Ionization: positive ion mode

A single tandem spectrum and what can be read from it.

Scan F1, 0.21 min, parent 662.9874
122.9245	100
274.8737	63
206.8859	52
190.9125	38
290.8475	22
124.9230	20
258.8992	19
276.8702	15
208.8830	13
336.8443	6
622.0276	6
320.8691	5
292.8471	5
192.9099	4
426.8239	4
Reads as inorganic or metal-containing ion. Confidence 0.80.
